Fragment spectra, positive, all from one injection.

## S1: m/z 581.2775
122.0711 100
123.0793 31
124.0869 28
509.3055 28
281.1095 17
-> Tentative composition C24H46NaO14+. This ion alone may not settle the call. Elutes at 8.7 min.

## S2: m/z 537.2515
122.0710 100
110.0961 67
123.0797 44 C8H11O+
124.0875 34
520.3408 30
518.3604 29
-> Tentative composition C22H42NaO13+. This ion alone may not settle the call. Elutes at 8.8 min.

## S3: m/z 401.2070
234.1125 100 C13H16NO3+
401.2089 38 C22H29N2O5+ precursor
173.0961 28 C12H13O+
135.0804 17 C9H11O+
161.0961 16 C11H13O+
74.0608 7 C3H8NO+
147.0805 6 C10H11O+
160.1119 4
287.1100 3
191.1065 2
285.0938 2
-> Ion C22H29N2O5+, likely [M+H]+ of C22H28N2O5; structure open. Elutes at 8.8 min.
Candidates for C22H28N2O5 [M+H]+, with the chance of each: CC(Cc1ccc(OCC2CNC(=O)O2)cc1)NCC(O)COc1ccccc1 (in silico) 0.20; other 0.80

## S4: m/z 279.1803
73.0646 100 C4H9O+
145.0860 47 C7H13O3+
87.0439 18 C4H7O2+
133.0649 6 C9H9O+
175.1118 6 C12H15O+
219.0996 5
219.1363 4
233.1158 4
204.0441 4
201.0908 3
177.0911 3
205.0855 3
85.0646 3
59.0488 3
107.0492 3
173.0968 2
191.1060 2
261.1478 2
-> Ion C13H27O6+, likely [M+H]+ of C13H26O6; structure open. Elutes at 8.9 min.

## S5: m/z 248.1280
148.0394 100 C8H6NO2+
149.0233 78 C8H5O3+ (piece *C(=O)c1ccccc1C(=O)O)
83.0854 16 C6H11+ (piece *C1CCCCC1)
230.1176 14 C14H16NO2+ (H2O lost)
100.1119 11 C6H14N+ (piece *NC1CCCCC1)
248.1268 4 C14H18NO3+ precursor
130.0288 3
-> [M+H]+ of C14H17NO3, probably 2-(cyclohexylcarbamoyl)benzoic acid, O=C(O)c1ccccc1C(=O)NC1CCCCC1. Elutes at 8.9 min.
Candidates for C14H17NO3 [M+H]+, with the chance of each: 2-(cyclohexylcarbamoyl)benzoic acid, O=C(O)c1ccccc1C(=O)NC1CCCCC1 0.76; other 0.24

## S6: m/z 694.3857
117.0545 100 C5H9O3+
103.0387 53 C4H7O3+
59.0490 11 C3H7O+
89.0594 11 C4H9O2+
87.0439 9 C4H7O2+
133.0855 8 C6H13O3+
122.0713 6
161.0808 4 C7H13O4+
103.0751 4
131.0701 4
210.1486 4
209.1642 3
184.0740 3
-> Tentatively COC(=O)COCCOCCOCCOCCOCCOCCOCCOCCOCCOCCOCCOCCOCC(=O)O (C29H56O17, [M+NH4]+). Likely class: Carboxylic acids and derivatives. Elutes at 8.9 min.
Candidates for C29H56O17 [M+NH4]+, with the chance of each: COC(=O)COCCOCCOCCOCCOCCOCCOCCOCCOCCOCCOCCOCCOCC(=O)O 0.61; other 0.39

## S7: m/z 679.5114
210.1490 100 C12H20NO2+
209.1649 93 C12H21N2O+
336.2282 42 C18H30N3O3+
326.2802 32 C18H36N3O2+
100.1119 31 C6H14N+
435.3331 21 C24H43N4O3+
452.3596 18 C24H46N5O3+
226.1913 18 C12H24N3O+
228.1597 17 C12H22NO3+
309.2541 14 C18H33N2O2+
343.3070 12 C18H39N4O2+
552.4676 11 C27H62N5O6+
182.1539 10 C11H20NO+
436.3303 10
227.1748 10 C12H23N2O2+
337.2179 8 C12H29N6O5+
453.3580 8 C27H49O5+
335.2451 7
-> Ion C36H67N6O6+, likely [M+H]+ of C36H66N6O6; structure open. This scan alone may not settle the call. Elutes at 8.9 min.
Candidates for C36H66N6O6 [M+H]+, with the chance of each: O=C1CCCCC(=O)NCCCCCCNC(=O)CCCCC(=O)NCCCCCCNC(=O)CCCCC(=O)NCCCCCCN1 0.19; other 0.81

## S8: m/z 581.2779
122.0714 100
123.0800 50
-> Composition C24H46NaO14+; not identified further. This ion alone may not settle the call. Elutes at 9.2 min.

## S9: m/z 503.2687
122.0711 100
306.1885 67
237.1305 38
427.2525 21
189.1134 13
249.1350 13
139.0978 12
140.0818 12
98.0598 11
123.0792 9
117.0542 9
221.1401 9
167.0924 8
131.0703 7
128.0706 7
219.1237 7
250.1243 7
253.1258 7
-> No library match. Tentative formulas, best first: C26H39N4O4S+ (100% of fragment height). Small ions: 167.0924 C7H11N4O+, 140.0818 C6H10N3O+, 139.0978 C6H11N4+, 131.0703 C6H11O3+, 128.0706 C6H10NO2+, 122.0711 C6H8N3+, 117.0542 C5H9O3+, 98.0598 C5H8NO+. Elutes at 9.3 min.

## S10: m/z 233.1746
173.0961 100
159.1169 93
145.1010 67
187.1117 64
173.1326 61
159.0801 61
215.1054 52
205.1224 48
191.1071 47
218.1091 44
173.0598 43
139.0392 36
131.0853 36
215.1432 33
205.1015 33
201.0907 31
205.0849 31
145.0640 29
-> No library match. No confident formula. Elutes at 9.4 min.

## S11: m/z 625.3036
122.0709 100
123.0796 45 C8H11O+
110.0714 31
124.0870 21
-> Tentatively COC(=O)COCCOCCOCCOCCOCCOCCOCCOCCOCCOCCOCC(=O)OC or a related isomer (C26H50O15, [M+Na]+). Likely class: Carboxylic acids and derivatives. This ion alone may not settle the call. Elutes at 9.4 min.

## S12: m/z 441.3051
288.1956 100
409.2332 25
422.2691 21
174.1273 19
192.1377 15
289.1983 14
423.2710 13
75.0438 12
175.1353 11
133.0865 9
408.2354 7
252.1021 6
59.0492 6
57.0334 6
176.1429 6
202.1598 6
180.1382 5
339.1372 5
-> Ion C21H45O9+, likely [M+H]+ of C21H44O9; structure open. Elutes at 9.6 min.

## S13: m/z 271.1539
185.0807 100 C9H13O4+ (C5H10O lost)
99.0074 38 C4H3O3+
69.0696 36 C5H9+
117.0181 28 C4H5O4+
87.0802 15 C5H11O+
271.1520 11 C14H23O5+ precursor
105.0697 10 C8H9+
106.0730 8
149.0230 4 C8H5O3+
150.0264 4
211.1116 2
-> Tentative composition C14H23O5+. Elutes at 9.9 min.

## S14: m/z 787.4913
244.1290 100 C10H18N3O4+
226.1184 96 C10H16N3O3+
86.0961 85 C5H12N+
311.2073 52
240.1343 42 C11H18N3O3+
329.2178 38 C15H29N4O4+
339.2021 37
157.0969 34 C7H13N2O2+
173.1283 28 C8H17N2O2+
72.0804 27 C4H10N+
159.1127 26 C7H15N2O2+
201.1231 22 C9H17N2O3+
258.1447 22 C11H20N3O4+
187.1077 17 C8H15N2O3+
155.1178 14 C8H15N2O+
213.1594 11 C11H21N2O2+
357.2139 11
199.1077 11 C9H15N2O3+
-> Tentative composition C36H67N8O11+. Likely class: Carboxylic acids and derivatives. Elutes at 10.0 min.

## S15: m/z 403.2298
331.2090 100 C15H32NaO6+ (C3H4O2 lost)
403.2302 67 C18H36NaO8+ precursor
332.2124 15
-> Ion C18H36NaO8+, likely [M+Na]+ of C18H36O8; structure open. Elutes at 10.3 min.
Candidates for C18H36O8 [M+Na]+, with the chance of each: CC(O)COC(C)COC(C)COC(C)COC(C)COCCC(=O)O 0.30; CCC(C)COCCOCCOCCOCCOCCOCCC(=O)O 0.12; CC(O)COC(C)COC(C)COC(C)COC(C)COC(C)C(=O)O (in silico) 0.03; other 0.55

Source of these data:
Source given for the study: environmental samples
Instrument: Q Exactive
Preparation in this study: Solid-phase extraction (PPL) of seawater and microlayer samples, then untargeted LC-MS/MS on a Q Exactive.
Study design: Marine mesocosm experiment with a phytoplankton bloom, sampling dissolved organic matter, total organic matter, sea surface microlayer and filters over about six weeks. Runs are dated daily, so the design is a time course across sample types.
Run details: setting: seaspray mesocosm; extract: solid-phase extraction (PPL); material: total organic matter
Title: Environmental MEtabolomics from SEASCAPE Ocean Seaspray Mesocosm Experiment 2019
